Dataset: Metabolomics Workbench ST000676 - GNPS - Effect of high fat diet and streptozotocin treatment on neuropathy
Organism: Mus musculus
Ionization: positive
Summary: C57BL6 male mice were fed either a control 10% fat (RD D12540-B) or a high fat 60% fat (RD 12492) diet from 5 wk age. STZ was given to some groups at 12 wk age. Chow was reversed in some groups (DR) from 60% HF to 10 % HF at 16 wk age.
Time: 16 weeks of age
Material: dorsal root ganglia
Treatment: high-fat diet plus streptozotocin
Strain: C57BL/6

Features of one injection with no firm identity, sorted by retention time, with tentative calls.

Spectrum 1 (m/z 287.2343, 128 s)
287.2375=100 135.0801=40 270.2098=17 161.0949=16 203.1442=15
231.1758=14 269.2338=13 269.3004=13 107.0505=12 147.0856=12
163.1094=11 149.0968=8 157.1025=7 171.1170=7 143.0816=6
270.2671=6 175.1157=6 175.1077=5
Best ion formula, uncertain: C20H31O+. A better scan would help confirm this.

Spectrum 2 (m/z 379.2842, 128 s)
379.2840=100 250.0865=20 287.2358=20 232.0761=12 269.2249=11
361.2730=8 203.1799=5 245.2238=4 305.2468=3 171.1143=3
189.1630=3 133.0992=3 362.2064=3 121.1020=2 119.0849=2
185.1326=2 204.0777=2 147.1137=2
Main product ions: 361.2730 C23H37O3+, 305.2468 C20H33O2+, 287.2358 C20H31O+, 269.2249 C20H29+, 203.1799 C15H23+, 189.1630 C14H21+. Ion formula C23H39O4+; adduct and structure open. Confidence 1.00.

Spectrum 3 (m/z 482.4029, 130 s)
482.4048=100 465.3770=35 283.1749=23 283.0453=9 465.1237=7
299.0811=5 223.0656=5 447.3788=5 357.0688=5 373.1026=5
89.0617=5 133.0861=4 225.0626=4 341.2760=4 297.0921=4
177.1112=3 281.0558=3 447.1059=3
Ion C25H56NO7+, likely [M+NH4]+ of C25H52O7; structure open. A better scan would help confirm this. Confidence 0.87.
Chance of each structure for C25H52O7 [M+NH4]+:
CCCCCCCCCCCCCOCCOCCOCCOCCOCCOCCO, p=23%
CCCCCCCCCCCC(C)OCCOCCOCCOCCOCCOCCO (in silico), p=4%
something else, p=73%

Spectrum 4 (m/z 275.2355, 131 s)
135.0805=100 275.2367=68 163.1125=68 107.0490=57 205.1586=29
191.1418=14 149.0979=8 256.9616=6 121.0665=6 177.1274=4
Candidate ion formulas, none certain: C19H31O+ (71% of fragment height). Assuming C19H31O+: main product ions: 163.1125 C11H15O+, 135.0805 C9H11O+, 107.0490 C7H7O+.

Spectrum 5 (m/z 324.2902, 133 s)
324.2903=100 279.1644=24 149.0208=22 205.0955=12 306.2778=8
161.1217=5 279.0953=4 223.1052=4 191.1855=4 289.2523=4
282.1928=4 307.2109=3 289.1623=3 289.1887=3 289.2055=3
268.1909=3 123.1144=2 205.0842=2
Best ion formula, uncertain: C20H38NO2+. This spectrum alone may not be enough to confirm it.

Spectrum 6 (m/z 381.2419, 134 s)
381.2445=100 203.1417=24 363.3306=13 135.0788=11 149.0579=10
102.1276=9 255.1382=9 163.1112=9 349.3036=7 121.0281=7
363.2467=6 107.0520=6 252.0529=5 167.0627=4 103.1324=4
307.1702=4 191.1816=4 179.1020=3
Fragments: 255.1382 C17H19O2+, 203.1417 C14H19O+. Best ion formula, uncertain: C25H33O3+.

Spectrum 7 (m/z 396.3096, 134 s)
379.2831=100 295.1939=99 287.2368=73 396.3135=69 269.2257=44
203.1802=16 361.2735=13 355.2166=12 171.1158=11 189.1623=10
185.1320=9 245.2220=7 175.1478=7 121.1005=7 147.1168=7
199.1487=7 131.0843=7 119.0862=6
Peaks explained: 379.2831 C23H39O4+, 287.2368 C20H31O+, 269.2257 C20H29+, 203.1802 C15H23+. Tentatively the lipid MG 20:4 (C23H38O4, [M+NH4]+). Confidence 0.65.

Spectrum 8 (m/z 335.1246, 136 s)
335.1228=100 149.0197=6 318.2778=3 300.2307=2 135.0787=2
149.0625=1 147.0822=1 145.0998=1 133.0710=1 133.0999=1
Main product ions: 149.0197 C6H6NaO3+, 135.0787 C7H12NaO+. Best ion formula, uncertain: C19H20NaO4+. Confidence 0.83.
Chance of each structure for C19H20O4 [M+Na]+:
C=CCOc1cc2c(cc1C(C)c1ccc(OC)cc1)OCO2, p=12%
something else, p=88%

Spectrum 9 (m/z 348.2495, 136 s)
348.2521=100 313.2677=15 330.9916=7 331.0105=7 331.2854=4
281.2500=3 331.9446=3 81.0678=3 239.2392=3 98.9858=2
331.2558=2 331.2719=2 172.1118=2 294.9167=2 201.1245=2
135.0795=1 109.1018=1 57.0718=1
Best ion formula, uncertain: C19H35NNaO3+. This ion alone may not settle the call.

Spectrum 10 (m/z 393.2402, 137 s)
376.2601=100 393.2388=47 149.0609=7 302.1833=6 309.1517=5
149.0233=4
Best ion formula, uncertain: C21H38KO4+. This ion alone may not settle the call. Much of the strong signal is not assigned to this ion.

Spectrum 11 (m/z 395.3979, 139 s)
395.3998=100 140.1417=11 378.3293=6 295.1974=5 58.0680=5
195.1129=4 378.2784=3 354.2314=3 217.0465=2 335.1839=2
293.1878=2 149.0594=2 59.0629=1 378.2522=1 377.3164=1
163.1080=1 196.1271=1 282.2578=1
Best ion formula, uncertain: C25H51N2O+.

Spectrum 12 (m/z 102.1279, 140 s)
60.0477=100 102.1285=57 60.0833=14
Best ion formula, uncertain: C6H16N+.

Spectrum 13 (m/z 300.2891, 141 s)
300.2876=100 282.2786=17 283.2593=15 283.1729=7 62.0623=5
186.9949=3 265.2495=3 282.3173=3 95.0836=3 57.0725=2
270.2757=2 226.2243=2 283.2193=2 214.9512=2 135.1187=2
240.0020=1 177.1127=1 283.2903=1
Ion formula C18H38NO2+; adduct and structure open. A better scan would help confirm this.

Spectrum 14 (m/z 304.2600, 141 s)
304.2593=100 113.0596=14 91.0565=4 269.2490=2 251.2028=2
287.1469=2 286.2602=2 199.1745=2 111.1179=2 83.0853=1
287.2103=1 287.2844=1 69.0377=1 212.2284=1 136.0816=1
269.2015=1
Small ions: 111.1179 C8H15+, 83.0853 C6H11+.

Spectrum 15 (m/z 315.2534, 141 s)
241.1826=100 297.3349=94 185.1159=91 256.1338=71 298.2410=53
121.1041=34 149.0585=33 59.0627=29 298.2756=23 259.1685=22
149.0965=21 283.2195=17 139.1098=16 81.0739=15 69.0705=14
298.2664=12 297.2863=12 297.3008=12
Best ion formula, uncertain: C18H35O4+.

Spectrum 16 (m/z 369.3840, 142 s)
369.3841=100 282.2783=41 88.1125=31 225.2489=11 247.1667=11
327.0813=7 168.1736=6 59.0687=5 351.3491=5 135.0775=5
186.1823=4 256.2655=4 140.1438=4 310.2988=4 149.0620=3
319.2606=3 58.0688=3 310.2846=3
Best ion formula, uncertain: C23H49N2O+. A better scan would help confirm this. Confidence 0.77.
Chance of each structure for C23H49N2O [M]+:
diethyl-[2-(hexadecanoylamino)ethyl]-methylazanium, CCCCCCCCCCCCCCCC(=O)NCC[N+](C)(CC)CC, p=11%
something else, p=89%

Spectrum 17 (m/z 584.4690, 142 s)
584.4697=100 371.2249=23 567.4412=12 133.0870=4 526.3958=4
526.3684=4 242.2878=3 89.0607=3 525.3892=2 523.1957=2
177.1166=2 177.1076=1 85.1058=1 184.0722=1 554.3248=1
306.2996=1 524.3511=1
[M+NH4]+ of C30H62O9; a weak lead is CCCCCCCCCCCCCCOCCOCCOCCOCCOCCOCCOCCOCCO or something close to it. A better scan would help confirm this. Confidence 0.60.
Chance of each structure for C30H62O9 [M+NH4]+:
CCCCCCCCCCCCCCOCCOCCOCCOCCOCCOCCOCCOCCO, p=60%
something else, p=40%

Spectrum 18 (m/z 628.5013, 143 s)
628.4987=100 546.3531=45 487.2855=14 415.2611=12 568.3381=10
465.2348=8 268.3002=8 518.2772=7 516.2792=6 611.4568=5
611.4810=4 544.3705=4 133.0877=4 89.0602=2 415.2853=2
Ion formula C32H70NO10+; adduct and structure open. A better scan would help confirm this.

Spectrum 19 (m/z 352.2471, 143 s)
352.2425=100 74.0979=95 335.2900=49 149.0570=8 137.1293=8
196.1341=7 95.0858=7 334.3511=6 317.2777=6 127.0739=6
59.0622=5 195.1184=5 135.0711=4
Ion formula C20H34NO4+; adduct and structure open. A better scan would help confirm this.

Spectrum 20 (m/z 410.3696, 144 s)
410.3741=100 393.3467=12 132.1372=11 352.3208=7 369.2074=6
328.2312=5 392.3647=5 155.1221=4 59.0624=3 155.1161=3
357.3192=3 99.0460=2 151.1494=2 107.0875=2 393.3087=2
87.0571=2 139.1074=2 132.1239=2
Small ions: 132.1372 C7H18NO+.

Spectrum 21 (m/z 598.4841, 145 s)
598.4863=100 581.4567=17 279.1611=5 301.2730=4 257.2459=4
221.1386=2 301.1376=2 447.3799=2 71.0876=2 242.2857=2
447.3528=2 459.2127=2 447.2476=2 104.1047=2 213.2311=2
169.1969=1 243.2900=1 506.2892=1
Neutral losses: NH3 to 581.4567.

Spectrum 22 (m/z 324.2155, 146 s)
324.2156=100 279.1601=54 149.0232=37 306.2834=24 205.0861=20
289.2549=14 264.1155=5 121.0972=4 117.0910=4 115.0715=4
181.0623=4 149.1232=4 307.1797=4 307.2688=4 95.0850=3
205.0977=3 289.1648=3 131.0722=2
Ion formula C18H30NO4+; adduct and structure open. A better scan would help confirm this. Confidence 0.96.

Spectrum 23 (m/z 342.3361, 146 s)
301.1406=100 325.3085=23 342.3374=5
Ion formula C21H44NO2+; adduct and structure open. A better scan would help confirm this. Much of the strong signal is not assigned to this ion.

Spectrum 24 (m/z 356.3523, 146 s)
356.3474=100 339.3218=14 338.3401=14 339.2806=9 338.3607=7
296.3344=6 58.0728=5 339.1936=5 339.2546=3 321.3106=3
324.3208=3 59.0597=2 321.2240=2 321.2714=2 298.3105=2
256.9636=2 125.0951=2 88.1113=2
Small ions: 88.1113 C5H14N+, 59.0597 C2H7N2+.

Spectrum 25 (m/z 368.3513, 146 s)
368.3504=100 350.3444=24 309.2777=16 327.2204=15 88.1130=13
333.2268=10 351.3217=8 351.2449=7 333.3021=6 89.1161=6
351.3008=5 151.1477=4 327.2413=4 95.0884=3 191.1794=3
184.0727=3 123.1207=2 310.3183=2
Ion formula C23H46NO2+; adduct and structure open.
